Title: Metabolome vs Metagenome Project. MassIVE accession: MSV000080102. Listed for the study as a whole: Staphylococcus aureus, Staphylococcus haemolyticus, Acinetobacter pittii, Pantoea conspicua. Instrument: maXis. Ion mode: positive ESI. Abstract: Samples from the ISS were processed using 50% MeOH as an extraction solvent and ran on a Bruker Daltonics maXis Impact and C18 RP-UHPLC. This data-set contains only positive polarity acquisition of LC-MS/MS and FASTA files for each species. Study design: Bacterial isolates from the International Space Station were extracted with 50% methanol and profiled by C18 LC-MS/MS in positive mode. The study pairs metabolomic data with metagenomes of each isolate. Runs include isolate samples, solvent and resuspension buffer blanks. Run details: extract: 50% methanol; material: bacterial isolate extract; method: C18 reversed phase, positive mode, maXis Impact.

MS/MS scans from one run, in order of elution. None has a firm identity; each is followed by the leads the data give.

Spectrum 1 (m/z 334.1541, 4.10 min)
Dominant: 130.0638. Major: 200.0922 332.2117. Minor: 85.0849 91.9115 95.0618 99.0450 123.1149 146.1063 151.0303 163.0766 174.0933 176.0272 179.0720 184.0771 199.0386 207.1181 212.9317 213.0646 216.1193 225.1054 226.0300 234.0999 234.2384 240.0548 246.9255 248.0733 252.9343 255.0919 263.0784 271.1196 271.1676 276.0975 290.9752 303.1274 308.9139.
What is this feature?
Tentative composition C20H20N3O2+. A better scan would help confirm this. Much of the strong signal is not assigned to this ion.

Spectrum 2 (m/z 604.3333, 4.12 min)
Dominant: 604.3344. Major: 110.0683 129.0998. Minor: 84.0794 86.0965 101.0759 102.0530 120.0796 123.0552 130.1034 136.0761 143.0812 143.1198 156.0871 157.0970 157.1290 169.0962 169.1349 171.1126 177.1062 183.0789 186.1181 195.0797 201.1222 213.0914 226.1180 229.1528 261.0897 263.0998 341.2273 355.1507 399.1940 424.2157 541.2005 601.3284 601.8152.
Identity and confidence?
Small ions: 143.0812 C6H11N2O2+, 136.0761 C8H10NO+, 86.0965 C5H12N+. Possible markers: 136.0761 (tyrosine immonium), 86.0965 (leucine or isoleucine immonium).

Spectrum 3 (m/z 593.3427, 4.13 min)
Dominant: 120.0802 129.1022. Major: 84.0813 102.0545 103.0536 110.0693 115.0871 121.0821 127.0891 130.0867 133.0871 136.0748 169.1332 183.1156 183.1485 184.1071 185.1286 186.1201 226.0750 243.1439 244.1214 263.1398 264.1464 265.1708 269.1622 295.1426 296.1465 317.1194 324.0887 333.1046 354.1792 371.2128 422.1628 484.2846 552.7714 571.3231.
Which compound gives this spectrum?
Small ions: 130.0867 C6H12NO2+, 120.0802 C8H10N+, 115.0871 C5H11N2O+, 103.0536 C8H7+, 102.0545 C4H8NO2+, 84.0813 C5H10N+. Possible markers: 120.0802 (phenylalanine immonium), 84.0813 (lysine or pipecolate immonium).

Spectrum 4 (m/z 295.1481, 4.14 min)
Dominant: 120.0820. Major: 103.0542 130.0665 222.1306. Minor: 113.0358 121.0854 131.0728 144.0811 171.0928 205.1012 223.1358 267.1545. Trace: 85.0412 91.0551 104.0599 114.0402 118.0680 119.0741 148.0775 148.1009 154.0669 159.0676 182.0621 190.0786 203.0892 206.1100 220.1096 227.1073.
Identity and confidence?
Small ions: 144.0811 C10H10N+, 103.0542 C8H7+.

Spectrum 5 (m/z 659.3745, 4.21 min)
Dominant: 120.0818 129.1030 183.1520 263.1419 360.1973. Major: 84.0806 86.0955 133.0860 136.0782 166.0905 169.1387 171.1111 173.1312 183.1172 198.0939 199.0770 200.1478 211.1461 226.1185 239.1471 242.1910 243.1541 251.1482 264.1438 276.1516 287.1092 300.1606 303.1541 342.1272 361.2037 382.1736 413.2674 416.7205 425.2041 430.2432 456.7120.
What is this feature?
Small ions: 133.0860 C6H13O3+, 129.1030 C6H13N2O+, 86.0955 C5H12N+, 84.0806 C5H10N+. Possible markers: 133.0860 (polyethylene glycol unit), 86.0955 (leucine or isoleucine immonium), 84.0806 (lysine or pipecolate immonium).

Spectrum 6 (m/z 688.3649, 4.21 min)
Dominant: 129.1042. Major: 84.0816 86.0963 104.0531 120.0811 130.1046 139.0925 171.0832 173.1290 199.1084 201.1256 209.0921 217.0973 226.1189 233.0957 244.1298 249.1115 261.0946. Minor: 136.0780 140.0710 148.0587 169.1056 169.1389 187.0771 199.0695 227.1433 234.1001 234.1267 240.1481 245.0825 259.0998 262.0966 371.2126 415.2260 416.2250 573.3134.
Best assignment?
Small ions: 140.0710 C7H10NO2+, 120.0811 C8H10N+, 86.0963 C5H12N+, 84.0816 C5H10N+. Possible markers: 120.0811 (phenylalanine immonium), 86.0963 (leucine or isoleucine immonium), 84.0816 (lysine or pipecolate immonium).

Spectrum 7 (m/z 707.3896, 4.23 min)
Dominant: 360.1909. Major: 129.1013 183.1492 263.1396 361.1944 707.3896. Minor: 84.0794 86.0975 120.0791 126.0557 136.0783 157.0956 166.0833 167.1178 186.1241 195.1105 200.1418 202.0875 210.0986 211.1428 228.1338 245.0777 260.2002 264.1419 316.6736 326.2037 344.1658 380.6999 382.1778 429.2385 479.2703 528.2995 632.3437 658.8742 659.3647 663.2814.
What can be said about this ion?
Small ions: 126.0557 C6H8NO2+.

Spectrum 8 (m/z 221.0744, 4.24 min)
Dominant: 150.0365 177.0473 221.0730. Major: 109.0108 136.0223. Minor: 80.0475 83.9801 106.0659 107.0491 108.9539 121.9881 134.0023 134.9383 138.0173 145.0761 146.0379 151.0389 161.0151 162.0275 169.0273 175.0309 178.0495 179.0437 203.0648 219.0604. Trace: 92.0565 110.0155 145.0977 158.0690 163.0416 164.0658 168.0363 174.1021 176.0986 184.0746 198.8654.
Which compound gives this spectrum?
[M+H]+ of C11H12N2OS, probably 2-(4-Morpholinyl)benzothiazole, c1ccc2sc(N3CCOCC3)nc2c1. Likely class: Benzothiazoles. (p = 0.90).
Peak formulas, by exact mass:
- m/z 106.0659 C7H8N+
- m/z 107.0491 C7H7O+
- m/z 109.0108 C6H5S+
- m/z 136.0223 C7H6NS+ (piece *c1nc2ccccc2s1)
- m/z 145.0761 C9H9N2+
- m/z 150.0365 C8H8NS+
- m/z 177.0473 C9H9N2S+
- m/z 203.0648 C11H11N2S+
- m/z 221.0730 C11H13N2OS+ precursor
Structure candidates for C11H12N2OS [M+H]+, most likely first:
- 90% 2-(4-Morpholinyl)benzothiazole, c1ccc2sc(N3CCOCC3)nc2c1
- 10% not listed

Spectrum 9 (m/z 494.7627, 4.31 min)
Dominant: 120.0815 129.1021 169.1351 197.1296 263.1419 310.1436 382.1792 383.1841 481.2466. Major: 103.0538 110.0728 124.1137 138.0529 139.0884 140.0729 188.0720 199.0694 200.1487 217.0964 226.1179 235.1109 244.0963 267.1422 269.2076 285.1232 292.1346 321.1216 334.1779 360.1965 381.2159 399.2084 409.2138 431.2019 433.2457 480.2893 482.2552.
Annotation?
Small ions: 120.0815 C8H10N+, 103.0538 C8H7+. Possible markers: 120.0815 (phenylalanine immonium).

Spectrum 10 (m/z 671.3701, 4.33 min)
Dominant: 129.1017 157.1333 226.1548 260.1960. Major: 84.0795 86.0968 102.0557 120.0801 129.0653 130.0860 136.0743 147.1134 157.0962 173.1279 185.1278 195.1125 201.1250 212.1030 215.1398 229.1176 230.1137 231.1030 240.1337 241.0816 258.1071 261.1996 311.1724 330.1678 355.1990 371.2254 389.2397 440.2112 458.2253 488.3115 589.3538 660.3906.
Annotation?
Small ions: 129.0653 C5H9N2O2+, 120.0801 C8H10N+, 102.0557 C4H8NO2+, 86.0968 C5H12N+. Possible markers: 120.0801 (phenylalanine immonium), 86.0968 (leucine or isoleucine immonium).

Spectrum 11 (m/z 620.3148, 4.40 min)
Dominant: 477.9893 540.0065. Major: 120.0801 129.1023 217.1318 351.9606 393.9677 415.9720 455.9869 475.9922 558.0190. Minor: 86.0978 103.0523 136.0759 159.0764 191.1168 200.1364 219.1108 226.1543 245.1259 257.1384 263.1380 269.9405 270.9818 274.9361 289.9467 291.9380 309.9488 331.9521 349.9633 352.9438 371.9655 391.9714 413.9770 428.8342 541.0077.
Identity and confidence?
Small ions: 136.0759 C8H10NO+, 129.1023 C6H13N2O+, 120.0801 C8H10N+. Possible markers: 120.0801 (phenylalanine immonium).

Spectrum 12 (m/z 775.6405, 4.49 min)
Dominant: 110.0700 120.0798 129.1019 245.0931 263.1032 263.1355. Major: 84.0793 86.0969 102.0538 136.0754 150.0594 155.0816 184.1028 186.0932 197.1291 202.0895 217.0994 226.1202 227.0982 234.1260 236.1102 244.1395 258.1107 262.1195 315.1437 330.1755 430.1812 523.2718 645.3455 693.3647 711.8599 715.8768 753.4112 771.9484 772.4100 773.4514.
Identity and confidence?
Small ions: 120.0798 C8H10N+, 86.0969 C5H12N+. Possible markers: 120.0798 (phenylalanine immonium), 86.0969 (leucine or isoleucine immonium).

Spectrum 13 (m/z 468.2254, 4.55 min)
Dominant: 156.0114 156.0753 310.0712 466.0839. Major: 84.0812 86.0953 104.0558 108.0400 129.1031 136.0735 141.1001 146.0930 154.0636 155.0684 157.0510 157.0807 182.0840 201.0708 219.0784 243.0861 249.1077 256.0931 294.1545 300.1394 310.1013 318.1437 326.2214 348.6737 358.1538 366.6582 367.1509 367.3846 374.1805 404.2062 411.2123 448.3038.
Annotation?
Small ions: 86.0953 C5H12N+, 84.0812 C5H10N+. Possible markers: 86.0953 (leucine or isoleucine immonium), 84.0812 (lysine or pipecolate immonium).

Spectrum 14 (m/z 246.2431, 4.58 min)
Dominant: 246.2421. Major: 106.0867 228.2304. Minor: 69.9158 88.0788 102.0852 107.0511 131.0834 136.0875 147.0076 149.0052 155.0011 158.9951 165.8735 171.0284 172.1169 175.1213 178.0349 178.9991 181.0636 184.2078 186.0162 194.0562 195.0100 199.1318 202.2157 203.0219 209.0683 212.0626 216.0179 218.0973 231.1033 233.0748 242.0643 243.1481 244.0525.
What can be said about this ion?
Tentative composition C14H32NO2+.

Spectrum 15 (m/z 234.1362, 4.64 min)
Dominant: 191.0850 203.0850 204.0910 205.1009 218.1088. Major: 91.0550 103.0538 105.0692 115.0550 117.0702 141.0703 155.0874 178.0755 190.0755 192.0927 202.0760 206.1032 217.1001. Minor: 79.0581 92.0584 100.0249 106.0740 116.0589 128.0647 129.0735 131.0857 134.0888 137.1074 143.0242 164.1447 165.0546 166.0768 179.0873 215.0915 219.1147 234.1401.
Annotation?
Ion formula C18H17+; adduct and structure open. What was isolated is the M+1 isotope of that ion. (p = 0.92)
